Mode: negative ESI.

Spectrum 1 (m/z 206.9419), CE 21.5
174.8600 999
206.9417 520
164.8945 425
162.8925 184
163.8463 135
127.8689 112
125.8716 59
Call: Likely inorganic or metal-containing ion. The spectrum may be mixed. Elutes at 36.4 min.

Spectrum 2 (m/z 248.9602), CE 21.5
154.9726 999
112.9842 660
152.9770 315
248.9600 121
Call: Likely inorganic or metal-containing ion. Elutes at 36.4 min.

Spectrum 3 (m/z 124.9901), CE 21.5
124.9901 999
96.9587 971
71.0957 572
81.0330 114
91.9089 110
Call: Likely inorganic or metal-containing ion. Elutes at 36.4 min.

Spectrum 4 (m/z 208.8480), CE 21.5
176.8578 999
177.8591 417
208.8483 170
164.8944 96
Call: Likely inorganic or metal-containing ion. Elutes at 36.5 min.

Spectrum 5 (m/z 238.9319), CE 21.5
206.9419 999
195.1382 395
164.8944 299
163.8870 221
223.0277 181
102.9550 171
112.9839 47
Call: Likely inorganic or metal-containing ion. Elutes at 36.4 min.

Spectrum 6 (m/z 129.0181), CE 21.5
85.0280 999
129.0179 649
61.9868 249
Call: Likely inorganic or metal-containing ion. A better scan would help confirm this. The spectrum may be mixed. Elutes at 36.5 min.

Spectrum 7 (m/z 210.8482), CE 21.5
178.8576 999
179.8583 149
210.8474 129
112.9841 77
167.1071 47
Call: Likely inorganic or metal-containing ion. Elutes at 36.4 min.

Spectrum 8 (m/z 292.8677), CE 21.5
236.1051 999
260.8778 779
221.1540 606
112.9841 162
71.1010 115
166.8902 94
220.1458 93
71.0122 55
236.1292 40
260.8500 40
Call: Likely inorganic or metal-containing ion. A better scan would help confirm this. The spectrum may be mixed. Elutes at 36.4 min.

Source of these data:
Organism or sample type: Solanum lycopersicum
Mass spectrometer: Thermo Q Exactive Plus Orbitrap
Method: C30 reversed phase, negative mode
Material: roots
Strain: Moneymaker
Treatment: hypoxia (48 h waterlogging)
Extract: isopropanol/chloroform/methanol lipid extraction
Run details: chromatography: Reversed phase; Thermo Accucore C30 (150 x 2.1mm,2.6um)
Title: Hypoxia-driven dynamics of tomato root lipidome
